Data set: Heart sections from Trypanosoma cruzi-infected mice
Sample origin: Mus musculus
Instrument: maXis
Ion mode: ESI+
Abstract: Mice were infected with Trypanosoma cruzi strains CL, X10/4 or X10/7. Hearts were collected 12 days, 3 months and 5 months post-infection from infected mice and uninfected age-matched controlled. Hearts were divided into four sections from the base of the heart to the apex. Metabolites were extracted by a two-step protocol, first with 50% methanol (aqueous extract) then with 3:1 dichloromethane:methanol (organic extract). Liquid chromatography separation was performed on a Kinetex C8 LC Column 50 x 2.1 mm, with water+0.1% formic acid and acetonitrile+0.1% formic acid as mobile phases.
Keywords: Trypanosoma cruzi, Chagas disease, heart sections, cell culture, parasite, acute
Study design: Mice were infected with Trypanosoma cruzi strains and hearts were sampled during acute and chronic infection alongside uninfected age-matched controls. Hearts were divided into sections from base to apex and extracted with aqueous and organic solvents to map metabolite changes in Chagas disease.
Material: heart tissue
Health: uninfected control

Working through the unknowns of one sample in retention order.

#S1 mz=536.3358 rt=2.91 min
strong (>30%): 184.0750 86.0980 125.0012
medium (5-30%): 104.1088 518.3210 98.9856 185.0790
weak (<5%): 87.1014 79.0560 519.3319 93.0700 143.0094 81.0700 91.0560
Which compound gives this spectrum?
Likely formula C26H50NO8P ([M+H]+, ion C26H51NO8P+). Likely class: Glycerophospholipids. (p = 0.99).
Annotated peaks: m/z 86.0980 C5H12N+ | m/z 98.9856 H4O4P+ | m/z 104.1088 C5H14NO+ | m/z 125.0012 C2H6O4P+ | m/z 184.0750 C5H15NO4P+

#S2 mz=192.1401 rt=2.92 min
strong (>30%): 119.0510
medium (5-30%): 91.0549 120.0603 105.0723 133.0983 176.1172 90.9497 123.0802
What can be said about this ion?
Formula candidates: C12H18NO+ (60% of fragment height).

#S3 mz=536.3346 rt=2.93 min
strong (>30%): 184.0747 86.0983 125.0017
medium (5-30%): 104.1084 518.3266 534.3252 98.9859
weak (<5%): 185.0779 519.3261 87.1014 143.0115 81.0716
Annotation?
Likely formula C26H50NO8P ([M+H]+, ion C26H51NO8P+). Likely class: Glycerophospholipids. (p = 0.99).
Annotated peaks: m/z 86.0983 C5H12N+ | m/z 98.9859 H4O4P+ | m/z 104.1084 C5H14NO+ | m/z 125.0017 C2H6O4P+ | m/z 184.0747 C5H15NO4P+ | m/z 518.3266 C26H49NO7P+ loss of H2O

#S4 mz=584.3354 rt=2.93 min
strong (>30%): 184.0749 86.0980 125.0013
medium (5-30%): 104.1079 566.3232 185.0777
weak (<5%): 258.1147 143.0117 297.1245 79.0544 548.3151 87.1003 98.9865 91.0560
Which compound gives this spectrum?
Tentatively the lipid LPC 22:6;O (C30H50NO8P, [M+H]+). (p = 0.57).
Annotated peaks: m/z 86.0980 C5H12N+ | m/z 104.1079 C5H14NO+ | m/z 125.0013 C2H6O4P+ | m/z 184.0749 C5H15NO4P+

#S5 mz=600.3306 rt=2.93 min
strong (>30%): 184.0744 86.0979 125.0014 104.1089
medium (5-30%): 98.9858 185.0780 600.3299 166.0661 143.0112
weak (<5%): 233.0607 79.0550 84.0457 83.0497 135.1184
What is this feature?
Likely formula C30H50NO9P ([M+H]+, ion C30H51NO9P+). Likely class: Glycerophospholipids. (p = 0.71).
Annotated peaks: m/z 86.0979 C5H12N+ | m/z 98.9858 H4O4P+ | m/z 104.1089 C5H14NO+ | m/z 125.0014 C2H6O4P+ | m/z 143.0112 C2H8O5P+ | m/z 184.0744 C5H15NO4P+ | m/z 600.3299 precursor

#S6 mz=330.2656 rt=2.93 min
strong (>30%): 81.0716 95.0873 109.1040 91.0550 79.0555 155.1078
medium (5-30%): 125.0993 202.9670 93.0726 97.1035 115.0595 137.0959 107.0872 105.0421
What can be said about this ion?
Best ion formula, uncertain: C18H36NO4+. (p = 0.66).
Annotated peaks: m/z 79.0555 C6H7+ | m/z 81.0716 C6H9+ | m/z 91.0550 C7H7+ | m/z 93.0726 C7H9+ | m/z 95.0873 C7H11+ | m/z 97.1035 C7H13+ | m/z 107.0872 C8H11+ | m/z 109.1040 C8H13+ | m/z 125.0993 C8H13O+ | m/z 137.0959 C9H13O+ | m/z 155.1078 C9H15O2+

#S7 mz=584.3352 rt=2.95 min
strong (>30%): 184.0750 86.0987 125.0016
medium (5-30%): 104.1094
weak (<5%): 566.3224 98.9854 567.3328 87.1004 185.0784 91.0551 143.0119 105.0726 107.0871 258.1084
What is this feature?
Tentatively the lipid LPC 22:6;O (C30H50NO8P, [M+H]+). (p = 0.58).
Annotated peaks: m/z 86.0987 C5H12N+ | m/z 98.9854 H4O4P+ | m/z 104.1094 C5H14NO+ | m/z 125.0016 C2H6O4P+ | m/z 184.0750 C5H15NO4P+

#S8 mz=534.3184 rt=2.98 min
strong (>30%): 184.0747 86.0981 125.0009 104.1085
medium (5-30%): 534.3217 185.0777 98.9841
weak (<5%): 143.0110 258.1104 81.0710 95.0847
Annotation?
Probably PC 18:2, C26H48NO8P, as [M+H]+. (p = 0.70).
Annotated peaks: m/z 86.0981 C5H12N+ | m/z 98.9841 H4O4P+ | m/z 104.1085 C5H14NO+ | m/z 125.0009 C2H6O4P+ | m/z 143.0110 C2H8O5P+ | m/z 184.0747 C5H15NO4P+ | m/z 534.3217 precursor

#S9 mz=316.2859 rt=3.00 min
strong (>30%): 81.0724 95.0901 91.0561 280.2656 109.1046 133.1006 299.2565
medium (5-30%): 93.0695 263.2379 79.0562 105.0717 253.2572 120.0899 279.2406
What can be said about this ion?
Best ion formula, uncertain: C18H38NO3+. (p = 0.84).
Annotated peaks: m/z 79.0562 C6H7+ | m/z 81.0724 C6H9+ | m/z 91.0561 C7H7+ | m/z 93.0695 C7H9+ | m/z 105.0717 C8H9+ | m/z 253.2572 C17H33O+ loss of CH5NO2 | m/z 263.2379 C18H31O+ loss of 2 H2O + NH3 | m/z 280.2656 C18H34NO+ loss of 2 H2O

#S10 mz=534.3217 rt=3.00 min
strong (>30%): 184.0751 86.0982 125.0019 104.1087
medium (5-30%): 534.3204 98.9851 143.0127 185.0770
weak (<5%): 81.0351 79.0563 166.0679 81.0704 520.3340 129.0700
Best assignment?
Tentatively the lipid PC 18:2 (C26H48NO8P, [M+H]+). (p = 0.70).
Annotated peaks: m/z 86.0982 C5H12N+ | m/z 98.9851 H4O4P+ | m/z 104.1087 C5H14NO+ | m/z 125.0019 C2H6O4P+ | m/z 184.0751 C5H15NO4P+ | m/z 534.3204 precursor

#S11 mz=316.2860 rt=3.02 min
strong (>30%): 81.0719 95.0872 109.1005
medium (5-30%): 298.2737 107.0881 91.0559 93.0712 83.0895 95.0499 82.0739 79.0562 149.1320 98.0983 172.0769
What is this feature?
Best ion formula, uncertain: C18H38NO3+. (p = 0.66).
Annotated peaks: m/z 79.0562 C6H7+ | m/z 81.0719 C6H9+ | m/z 91.0559 C7H7+ | m/z 93.0712 C7H9+ | m/z 95.0499 C6H7O+ | m/z 95.0872 C7H11+ | m/z 107.0881 C8H11+ | m/z 109.1005 C8H13+ | m/z 298.2737 C18H36NO2+ loss of H2O

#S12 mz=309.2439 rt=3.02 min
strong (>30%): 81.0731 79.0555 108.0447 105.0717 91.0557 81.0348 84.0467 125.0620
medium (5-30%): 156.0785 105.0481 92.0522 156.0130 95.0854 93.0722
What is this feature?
Composition C19H33O3+; not identified further. A better scan would help confirm this. Much of the strong signal is not assigned to this ion.

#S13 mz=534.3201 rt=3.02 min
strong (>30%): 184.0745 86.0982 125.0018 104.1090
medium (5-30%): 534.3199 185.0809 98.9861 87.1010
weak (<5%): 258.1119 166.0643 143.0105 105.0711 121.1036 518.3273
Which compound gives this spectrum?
Tentatively the lipid PC 18:2 (C26H48NO8P, [M+H]+). (p = 0.69).
Annotated peaks: m/z 86.0982 C5H12N+ | m/z 98.9861 H4O4P+ | m/z 104.1090 C5H14NO+ | m/z 125.0018 C2H6O4P+ | m/z 184.0745 C5H15NO4P+ | m/z 534.3199 precursor

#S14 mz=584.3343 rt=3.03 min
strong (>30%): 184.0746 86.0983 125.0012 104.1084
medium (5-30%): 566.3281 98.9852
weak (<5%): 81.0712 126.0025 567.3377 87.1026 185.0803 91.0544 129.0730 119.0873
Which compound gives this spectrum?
Tentatively the lipid LPC 22:6;O (C30H50NO8P, [M+H]+). (p = 0.58).
Annotated peaks: m/z 86.0983 C5H12N+ | m/z 98.9852 H4O4P+ | m/z 104.1084 C5H14NO+ | m/z 125.0012 C2H6O4P+ | m/z 184.0746 C5H15NO4P+ | m/z 566.3281 C30H49NO7P+ loss of H2O

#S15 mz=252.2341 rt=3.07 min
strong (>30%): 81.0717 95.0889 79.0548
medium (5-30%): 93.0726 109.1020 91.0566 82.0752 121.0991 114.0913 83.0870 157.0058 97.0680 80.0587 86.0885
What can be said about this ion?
Best ion formula, uncertain: C16H30NO+. A better scan would help confirm this. (p = 0.90).
Annotated peaks: m/z 79.0548 C6H7+ | m/z 81.0717 C6H9+ | m/z 83.0870 C6H11+ | m/z 91.0566 C7H7+ | m/z 93.0726 C7H9+ | m/z 109.1020 C8H13+ | m/z 114.0913 C6H12NO+

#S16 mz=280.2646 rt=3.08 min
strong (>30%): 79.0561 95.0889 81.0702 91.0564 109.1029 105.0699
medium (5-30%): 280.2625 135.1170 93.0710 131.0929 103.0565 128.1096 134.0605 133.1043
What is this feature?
Best ion formula, uncertain: C18H34NO+. (p = 0.89).
Annotated peaks: m/z 79.0561 C6H7+ | m/z 81.0702 C6H9+ | m/z 91.0564 C7H7+ | m/z 93.0710 C7H9+ | m/z 103.0565 C8H7+ | m/z 105.0699 C8H9+ | m/z 109.1029 C8H13+ | m/z 128.1096 C7H14NO+ | m/z 133.1043 C10H13+ | m/z 135.1170 C10H15+

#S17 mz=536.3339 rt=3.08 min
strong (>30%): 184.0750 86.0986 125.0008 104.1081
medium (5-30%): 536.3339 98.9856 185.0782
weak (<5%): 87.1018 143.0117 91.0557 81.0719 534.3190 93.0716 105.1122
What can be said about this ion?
Likely formula C26H50NO8P ([M+H]+, ion C26H51NO8P+). Likely class: Glycerophospholipids. (p = 0.99).
Annotated peaks: m/z 86.0986 C5H12N+ | m/z 98.9856 H4O4P+ | m/z 104.1081 C5H14NO+ | m/z 125.0008 C2H6O4P+ | m/z 184.0750 C5H15NO4P+

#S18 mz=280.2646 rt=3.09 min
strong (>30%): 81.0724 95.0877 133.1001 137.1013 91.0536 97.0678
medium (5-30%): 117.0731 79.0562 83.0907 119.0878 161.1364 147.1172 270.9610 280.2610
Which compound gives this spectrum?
Best ion formula, uncertain: C18H34NO+.

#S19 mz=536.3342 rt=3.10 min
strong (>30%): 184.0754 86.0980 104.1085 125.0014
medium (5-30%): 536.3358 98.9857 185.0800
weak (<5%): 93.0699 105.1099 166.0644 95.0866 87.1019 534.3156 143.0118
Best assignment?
Likely formula C26H50NO8P ([M+H]+, ion C26H51NO8P+). (p = 0.98).
Annotated peaks: m/z 86.0980 C5H12N+ | m/z 93.0699 C7H9+ | m/z 98.9857 H4O4P+ | m/z 104.1085 C5H14NO+ | m/z 125.0014 C2H6O4P+ | m/z 184.0754 C5H15NO4P+ | m/z 536.3358 precursor

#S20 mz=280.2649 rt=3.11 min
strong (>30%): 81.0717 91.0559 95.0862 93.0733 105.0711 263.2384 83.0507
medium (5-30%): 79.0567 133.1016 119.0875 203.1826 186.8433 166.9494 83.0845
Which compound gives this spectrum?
Best ion formula, uncertain: C18H34NO+. (p = 0.84).
Annotated peaks: m/z 79.0567 C6H7+ | m/z 81.0717 C6H9+ | m/z 83.0507 C5H7O+ | m/z 91.0559 C7H7+ | m/z 95.0862 C7H11+ | m/z 105.0711 C8H9+ | m/z 119.0875 C9H11+ | m/z 133.1016 C10H13+ | m/z 203.1826 C15H23+ loss of C3H11NO | m/z 263.2384 C18H31O+ loss of NH3

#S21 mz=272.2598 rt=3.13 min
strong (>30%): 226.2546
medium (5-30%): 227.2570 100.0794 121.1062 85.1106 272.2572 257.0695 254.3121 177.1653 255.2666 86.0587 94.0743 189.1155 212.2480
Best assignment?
Likely formula C16H33NO2 ([M+H]+, ion C16H34NO2+). Likely class: Carboxylic acids and derivatives. (p = 0.79).
Annotated peaks: m/z 177.1653 C13H21+ loss of C3H13NO2 | m/z 226.2546 C15H32N+ loss of CH2O2

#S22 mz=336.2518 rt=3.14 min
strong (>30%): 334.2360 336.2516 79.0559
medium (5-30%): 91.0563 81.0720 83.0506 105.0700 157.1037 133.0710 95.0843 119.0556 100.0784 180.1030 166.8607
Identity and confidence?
Small ions: 100.0784 C5H10NO+, 81.0720 C6H9+, 79.0559 C6H7+.

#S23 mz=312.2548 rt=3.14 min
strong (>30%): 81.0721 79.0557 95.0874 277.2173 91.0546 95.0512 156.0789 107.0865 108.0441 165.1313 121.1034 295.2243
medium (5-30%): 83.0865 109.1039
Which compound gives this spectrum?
Best ion formula, uncertain: C18H34NO3+. A better scan would help confirm this. (p = 0.89).
Annotated peaks: m/z 79.0557 C6H7+ | m/z 81.0721 C6H9+ | m/z 83.0865 C6H11+ | m/z 91.0546 C7H7+ | m/z 95.0512 C6H7O+ | m/z 95.0874 C7H11+ | m/z 107.0865 C8H11+ | m/z 108.0441 C6H6NO+ | m/z 109.1039 C8H13+ | m/z 121.1034 C9H13+ | m/z 277.2173 C18H29O2+ loss of H2O + NH3

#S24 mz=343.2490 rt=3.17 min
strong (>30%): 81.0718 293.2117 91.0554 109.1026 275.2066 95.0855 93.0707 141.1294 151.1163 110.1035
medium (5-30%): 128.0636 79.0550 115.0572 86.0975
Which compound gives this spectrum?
Small ions: 86.0975 C5H12N+, 81.0718 C6H9+.

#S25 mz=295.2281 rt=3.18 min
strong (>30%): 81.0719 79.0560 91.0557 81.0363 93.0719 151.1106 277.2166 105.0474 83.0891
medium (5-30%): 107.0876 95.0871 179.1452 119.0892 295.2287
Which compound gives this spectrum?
Best ion formula, uncertain: C18H31O3+. (p = 0.80).
Annotated peaks: m/z 79.0560 C6H7+ | m/z 81.0719 C6H9+ | m/z 91.0557 C7H7+ | m/z 93.0719 C7H9+ | m/z 95.0871 C7H11+ | m/z 107.0876 C8H11+ | m/z 179.1452 C12H19O+ | m/z 277.2166 C18H29O2+ loss of H2O | m/z 295.2287 precursor

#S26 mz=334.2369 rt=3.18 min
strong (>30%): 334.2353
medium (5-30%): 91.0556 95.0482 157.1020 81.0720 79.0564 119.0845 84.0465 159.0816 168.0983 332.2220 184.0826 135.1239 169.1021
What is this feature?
Composition C18H33NNaO3+; not identified further. This ion alone may not settle the call.

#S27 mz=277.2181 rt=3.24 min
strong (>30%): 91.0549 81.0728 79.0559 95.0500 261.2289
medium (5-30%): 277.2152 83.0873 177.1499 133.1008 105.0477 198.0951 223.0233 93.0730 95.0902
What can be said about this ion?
Composition C18H29O2+; not identified further. Much of the strong signal is not assigned to this ion.

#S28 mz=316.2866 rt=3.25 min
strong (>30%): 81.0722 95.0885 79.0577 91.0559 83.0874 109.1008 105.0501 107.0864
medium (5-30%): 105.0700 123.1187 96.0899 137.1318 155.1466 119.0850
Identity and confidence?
Composition C18H38NO3+; not identified further. A better scan would help confirm this. (p = 0.95).
Annotated peaks: m/z 81.0722 C6H9+ | m/z 83.0874 C6H11+ | m/z 91.0559 C7H7+ | m/z 105.0700 C8H9+ | m/z 107.0864 C8H11+ | m/z 109.1008 C8H13+ | m/z 119.0850 C9H11+ | m/z 123.1187 C9H15+ | m/z 155.1466 C10H19O+

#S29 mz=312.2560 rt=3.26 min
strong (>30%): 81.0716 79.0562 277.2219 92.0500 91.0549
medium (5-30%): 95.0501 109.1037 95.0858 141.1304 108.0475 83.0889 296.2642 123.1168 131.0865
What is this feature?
Best ion formula, uncertain: C18H34NO3+. (p = 0.55).
Annotated peaks: m/z 79.0562 C6H7+ | m/z 81.0716 C6H9+ | m/z 91.0549 C7H7+ | m/z 92.0500 C6H6N+ | m/z 95.0501 C6H7O+ | m/z 95.0858 C7H11+ | m/z 109.1037 C8H13+ | m/z 123.1168 C9H15+ | m/z 131.0865 C10H11+ | m/z 141.1304 C9H17O+ | m/z 277.2219 C18H29O2+ loss of H2O + NH3
